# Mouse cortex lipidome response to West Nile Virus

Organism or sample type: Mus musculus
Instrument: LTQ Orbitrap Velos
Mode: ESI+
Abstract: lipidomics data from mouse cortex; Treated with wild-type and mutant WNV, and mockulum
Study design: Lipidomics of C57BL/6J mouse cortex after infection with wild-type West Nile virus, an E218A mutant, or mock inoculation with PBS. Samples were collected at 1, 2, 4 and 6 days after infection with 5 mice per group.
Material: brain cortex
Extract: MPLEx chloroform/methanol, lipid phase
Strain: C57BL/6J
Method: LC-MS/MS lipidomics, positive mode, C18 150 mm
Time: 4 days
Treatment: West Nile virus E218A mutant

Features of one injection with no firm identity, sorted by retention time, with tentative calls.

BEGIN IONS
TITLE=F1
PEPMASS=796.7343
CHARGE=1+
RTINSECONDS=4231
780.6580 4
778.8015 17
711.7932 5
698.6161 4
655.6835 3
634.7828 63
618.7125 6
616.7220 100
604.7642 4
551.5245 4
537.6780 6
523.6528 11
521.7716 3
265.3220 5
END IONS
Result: Ion formula probably C49H98NO6+.

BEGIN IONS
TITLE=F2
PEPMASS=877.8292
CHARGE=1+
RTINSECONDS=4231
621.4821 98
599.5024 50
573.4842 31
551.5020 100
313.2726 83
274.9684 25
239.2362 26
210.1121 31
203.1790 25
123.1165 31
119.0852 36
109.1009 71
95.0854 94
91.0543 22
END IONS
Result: Ion formula probably C55H109N2O5+. This ion alone may not settle the call. (p = 0.67).
Peak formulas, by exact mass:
m/z 551.5020 C35H67O4+
m/z 313.2726 C19H37O3+
m/z 239.2362 C16H31O+
m/z 210.1121 C11H16NO3+
m/z 203.1790 C15H23+
m/z 123.1165 C9H15+
m/z 119.0852 C9H11+
m/z 109.1009 C8H13+
m/z 95.0854 C7H11+
m/z 91.0543 C7H7+

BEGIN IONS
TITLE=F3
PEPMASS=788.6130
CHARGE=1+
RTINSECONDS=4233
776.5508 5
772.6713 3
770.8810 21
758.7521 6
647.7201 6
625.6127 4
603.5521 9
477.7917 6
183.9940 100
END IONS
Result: Likely the lipid PC 36:1 (C44H86NO8P, [M+H]+). (p = 0.74)

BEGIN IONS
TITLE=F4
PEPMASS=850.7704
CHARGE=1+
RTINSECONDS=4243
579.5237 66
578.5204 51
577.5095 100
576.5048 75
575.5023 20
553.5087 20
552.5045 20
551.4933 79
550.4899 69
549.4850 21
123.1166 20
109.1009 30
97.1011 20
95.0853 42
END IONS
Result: Ion formula probably C53H102NO6+. What was isolated is the M+2 isotope of that ion.

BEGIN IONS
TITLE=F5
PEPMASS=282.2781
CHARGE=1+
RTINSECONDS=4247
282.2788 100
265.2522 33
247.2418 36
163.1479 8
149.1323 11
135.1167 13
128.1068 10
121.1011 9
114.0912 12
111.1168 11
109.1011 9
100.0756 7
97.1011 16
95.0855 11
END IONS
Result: Tentatively the lipid FA 18:1 amide (C18H35NO, [M+H]+). (p = 0.50).
Peak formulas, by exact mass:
m/z 282.2788 C18H36NO+ precursor
m/z 265.2522 C18H33O+
m/z 247.2418 C18H31+
m/z 149.1323 C11H17+
m/z 135.1167 C10H15+
m/z 128.1068 C7H14NO+
m/z 121.1011 C9H13+
m/z 114.0912 C6H12NO+
m/z 111.1168 C8H15+
m/z 109.1011 C8H13+
m/z 100.0756 C5H10NO+
m/z 97.1011 C7H13+
m/z 95.0855 C7H11+

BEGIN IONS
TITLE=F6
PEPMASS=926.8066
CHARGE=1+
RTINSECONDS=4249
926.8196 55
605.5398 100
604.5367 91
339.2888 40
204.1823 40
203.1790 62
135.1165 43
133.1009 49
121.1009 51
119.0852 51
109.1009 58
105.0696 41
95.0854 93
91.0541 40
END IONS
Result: Ion formula probably C59H106NO6+. Likely class: Glycerolipids. What was isolated is the M+2 isotope of that ion. (p = 0.84)

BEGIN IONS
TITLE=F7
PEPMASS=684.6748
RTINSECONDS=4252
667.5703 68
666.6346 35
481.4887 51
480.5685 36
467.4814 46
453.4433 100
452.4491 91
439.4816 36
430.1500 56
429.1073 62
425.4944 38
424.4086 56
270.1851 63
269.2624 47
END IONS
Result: Reads as siloxane background ion. This scan alone may not settle the call. (p = 0.93)

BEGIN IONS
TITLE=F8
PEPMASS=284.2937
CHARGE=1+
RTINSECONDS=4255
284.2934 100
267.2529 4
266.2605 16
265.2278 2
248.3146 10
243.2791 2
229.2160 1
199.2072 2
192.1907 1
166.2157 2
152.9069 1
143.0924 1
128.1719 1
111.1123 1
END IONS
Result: Composition C18H38NO+; not identified further.

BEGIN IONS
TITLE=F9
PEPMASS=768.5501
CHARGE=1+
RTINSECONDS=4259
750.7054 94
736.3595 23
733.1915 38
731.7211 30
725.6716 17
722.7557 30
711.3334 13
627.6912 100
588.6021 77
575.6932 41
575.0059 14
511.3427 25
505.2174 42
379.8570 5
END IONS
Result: Ion formula probably C43H79NO8P+.

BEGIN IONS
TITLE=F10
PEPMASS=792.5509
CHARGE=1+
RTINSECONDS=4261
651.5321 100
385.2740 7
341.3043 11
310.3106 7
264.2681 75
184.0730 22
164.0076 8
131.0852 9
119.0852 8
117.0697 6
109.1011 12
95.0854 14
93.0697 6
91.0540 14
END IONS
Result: Composition C45H79NO8P+; not identified further. Likely class: Glycerophospholipids. (p = 1.00).
Peak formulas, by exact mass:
m/z 385.2740 C25H37O3+
m/z 341.3043 C21H41O3+
m/z 310.3106 C20H40NO+
m/z 264.2681 C18H34N+
m/z 184.0730 C5H15NO4P+
m/z 131.0852 C10H11+
m/z 119.0852 C9H11+
m/z 117.0697 C9H9+
m/z 109.1011 C8H13+
m/z 95.0854 C7H11+
m/z 93.0697 C7H9+
m/z 91.0540 C7H7+

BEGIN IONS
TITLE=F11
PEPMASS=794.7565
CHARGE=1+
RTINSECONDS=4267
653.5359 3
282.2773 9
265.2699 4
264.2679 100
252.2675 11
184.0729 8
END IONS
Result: Ion C50H100NO5+, likely [M+H]+ of C50H99NO5; structure open. (p = 0.80).
Peak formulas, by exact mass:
m/z 264.2679 C18H34N+
m/z 252.2675 C17H34N+
Possible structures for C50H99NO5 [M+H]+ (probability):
CCCCCCCCCCCCCC=CC(O)C(CO)NC(=O)CCCCCCCCCCCCCCCOCCCCCCCCCCCCCCCCO: 0.17
CCCCCCCCCCCCCC=CC(O)C(CO)NC(=O)CCCCCCCCCCCCCCCCCCCCCCCCCCCCCOCCO (in silico): 0.04
none of these: 0.79

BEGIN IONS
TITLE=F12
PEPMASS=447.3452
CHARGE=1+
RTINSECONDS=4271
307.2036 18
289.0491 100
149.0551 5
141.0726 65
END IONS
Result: Ion formula probably C28H47O4+. This scan alone may not settle the call. Much of the strong signal is not assigned to this ion.

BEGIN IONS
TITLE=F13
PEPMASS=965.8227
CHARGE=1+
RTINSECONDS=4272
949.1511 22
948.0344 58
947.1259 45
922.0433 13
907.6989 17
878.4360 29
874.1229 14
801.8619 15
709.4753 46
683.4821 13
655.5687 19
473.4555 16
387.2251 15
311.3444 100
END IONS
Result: Ion formula probably C61H109N2O6+. This ion alone may not settle the call.

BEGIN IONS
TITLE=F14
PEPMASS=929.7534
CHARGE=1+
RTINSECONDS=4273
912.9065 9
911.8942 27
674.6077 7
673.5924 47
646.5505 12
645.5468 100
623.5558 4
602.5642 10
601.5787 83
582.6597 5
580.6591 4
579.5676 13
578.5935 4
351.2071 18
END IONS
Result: Ion formula probably C59H102NaO6+.
Peak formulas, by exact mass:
m/z 673.5924 C47H77O2+
m/z 645.5468 C41H73O5+
m/z 623.5558 C37H76NaO5+
m/z 602.5642 C40H74O3+•
m/z 579.5676 C38H75O3+

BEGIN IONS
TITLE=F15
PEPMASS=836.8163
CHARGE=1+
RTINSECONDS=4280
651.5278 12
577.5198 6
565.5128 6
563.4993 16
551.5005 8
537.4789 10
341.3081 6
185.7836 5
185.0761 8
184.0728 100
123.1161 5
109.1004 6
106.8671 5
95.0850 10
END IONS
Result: Low-mass fragments fit 123.1161 C9H15+, 109.1004 C8H13+, 95.0850 C7H11+.

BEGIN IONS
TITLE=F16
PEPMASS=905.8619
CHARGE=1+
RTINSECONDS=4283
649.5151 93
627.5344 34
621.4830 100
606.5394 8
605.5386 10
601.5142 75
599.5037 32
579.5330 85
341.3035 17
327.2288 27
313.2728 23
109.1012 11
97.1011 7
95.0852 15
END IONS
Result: Ion formula probably C57H113N2O5+. This ion alone may not settle the call.

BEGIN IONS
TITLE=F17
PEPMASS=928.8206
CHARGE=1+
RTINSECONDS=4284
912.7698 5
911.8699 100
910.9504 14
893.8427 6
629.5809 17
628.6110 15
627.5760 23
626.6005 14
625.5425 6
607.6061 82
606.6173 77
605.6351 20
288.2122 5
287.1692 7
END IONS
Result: Ion formula probably C59H108NO6+. What was isolated is the M+2 isotope of that ion. (p = 0.73)

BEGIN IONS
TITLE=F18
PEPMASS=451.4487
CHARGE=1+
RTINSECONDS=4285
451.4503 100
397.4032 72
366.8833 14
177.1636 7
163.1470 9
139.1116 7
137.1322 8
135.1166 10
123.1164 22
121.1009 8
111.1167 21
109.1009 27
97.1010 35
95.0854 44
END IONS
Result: Ion formula probably C30H59O2+. This scan alone may not settle the call. (p = 0.73).
Peak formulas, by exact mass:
m/z 451.4503 C30H59O2+ precursor
m/z 397.4032 C26H53O2+
m/z 177.1636 C13H21+
m/z 163.1470 C12H19+
m/z 139.1116 C9H15O+
m/z 137.1322 C10H17+
m/z 135.1166 C10H15+
m/z 123.1164 C9H15+
m/z 121.1009 C9H13+
m/z 111.1167 C8H15+
m/z 109.1009 C8H13+
m/z 97.1010 C7H13+
m/z 95.0854 C7H11+
Possible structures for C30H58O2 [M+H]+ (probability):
Cetyl myristoleate, CCCCC=CCCCCCCCC(=O)OCCCCCCCCCCCCCCCC: 0.07
Lauryl oleate, CCCCCCCCC=CCCCCCCCC(=O)OCCCCCCCCCCCC: 0.03
none of these: 0.90

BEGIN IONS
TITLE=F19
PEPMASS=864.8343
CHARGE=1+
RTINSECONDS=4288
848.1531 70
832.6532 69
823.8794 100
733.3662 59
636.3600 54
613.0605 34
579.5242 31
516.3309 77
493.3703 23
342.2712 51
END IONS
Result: Ion formula probably C55H110NO5+.

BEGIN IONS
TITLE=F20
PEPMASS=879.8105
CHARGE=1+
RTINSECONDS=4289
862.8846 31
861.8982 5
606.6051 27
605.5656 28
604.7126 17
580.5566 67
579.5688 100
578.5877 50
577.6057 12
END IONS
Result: Ion formula probably C54H107N2O6+. This scan alone may not settle the call. (p = 0.75).
Peak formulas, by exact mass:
m/z 579.5688 C38H75O3+
m/z 578.5877 C38H76NO2+

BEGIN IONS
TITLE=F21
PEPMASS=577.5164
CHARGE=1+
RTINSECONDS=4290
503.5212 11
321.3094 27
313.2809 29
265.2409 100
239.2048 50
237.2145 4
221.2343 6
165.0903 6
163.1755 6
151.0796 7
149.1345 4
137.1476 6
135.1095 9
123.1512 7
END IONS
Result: Composition C37H69O4+; not identified further. This scan alone may not settle the call.

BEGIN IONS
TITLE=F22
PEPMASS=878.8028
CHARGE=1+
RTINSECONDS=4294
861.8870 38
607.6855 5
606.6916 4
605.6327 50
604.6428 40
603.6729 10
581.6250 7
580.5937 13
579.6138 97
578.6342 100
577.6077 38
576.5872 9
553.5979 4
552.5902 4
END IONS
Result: Ion formula probably C55H106NO6+. What was isolated is the M+2 isotope of that ion.

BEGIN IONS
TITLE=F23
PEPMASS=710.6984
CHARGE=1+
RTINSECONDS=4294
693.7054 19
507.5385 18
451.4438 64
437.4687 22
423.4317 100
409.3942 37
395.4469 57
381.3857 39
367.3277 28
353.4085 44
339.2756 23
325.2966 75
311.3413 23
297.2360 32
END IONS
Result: Ion formula probably C45H92NO4+.

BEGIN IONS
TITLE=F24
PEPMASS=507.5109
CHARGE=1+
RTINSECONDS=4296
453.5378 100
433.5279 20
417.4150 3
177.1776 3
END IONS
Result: Reads as inorganic or metal-containing ion. (p = 0.80)

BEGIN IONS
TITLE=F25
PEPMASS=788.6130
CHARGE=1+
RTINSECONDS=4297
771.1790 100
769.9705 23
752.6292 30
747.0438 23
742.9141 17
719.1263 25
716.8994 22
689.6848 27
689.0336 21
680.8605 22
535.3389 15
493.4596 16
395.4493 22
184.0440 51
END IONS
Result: Ion formula probably C44H87NO8P+.

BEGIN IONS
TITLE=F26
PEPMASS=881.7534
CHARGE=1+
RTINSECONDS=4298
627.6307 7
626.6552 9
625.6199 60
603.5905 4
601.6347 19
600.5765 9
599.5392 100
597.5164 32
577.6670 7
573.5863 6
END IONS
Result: Composition C55H102NaO6+; not identified further. This scan alone may not settle the call.

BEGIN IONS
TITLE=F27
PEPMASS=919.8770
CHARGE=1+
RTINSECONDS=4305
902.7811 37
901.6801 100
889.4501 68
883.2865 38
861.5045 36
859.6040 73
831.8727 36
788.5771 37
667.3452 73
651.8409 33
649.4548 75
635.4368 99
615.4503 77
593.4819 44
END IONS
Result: Ion formula probably C58H115N2O5+. This scan alone may not settle the call.

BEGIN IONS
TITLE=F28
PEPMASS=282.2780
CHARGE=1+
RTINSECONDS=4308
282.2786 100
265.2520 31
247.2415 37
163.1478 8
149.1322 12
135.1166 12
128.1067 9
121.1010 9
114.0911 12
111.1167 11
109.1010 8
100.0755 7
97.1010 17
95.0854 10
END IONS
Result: Tentatively the lipid FA 18:1 amide (C18H35NO, [M+H]+). (p = 0.53).
Peak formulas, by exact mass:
m/z 282.2786 C18H36NO+ precursor
m/z 265.2520 C18H33O+
m/z 247.2415 C18H31+
m/z 149.1322 C11H17+
m/z 135.1166 C10H15+
m/z 128.1067 C7H14NO+
m/z 121.1010 C9H13+
m/z 114.0911 C6H12NO+
m/z 111.1167 C8H15+
m/z 109.1010 C8H13+
m/z 100.0755 C5H10NO+
m/z 97.1010 C7H13+
m/z 95.0854 C7H11+

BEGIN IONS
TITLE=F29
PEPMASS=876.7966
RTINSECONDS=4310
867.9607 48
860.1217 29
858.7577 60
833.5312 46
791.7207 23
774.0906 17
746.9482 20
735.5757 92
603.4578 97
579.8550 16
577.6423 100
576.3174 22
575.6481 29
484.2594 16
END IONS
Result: Ion formula probably C55H106NO6+.
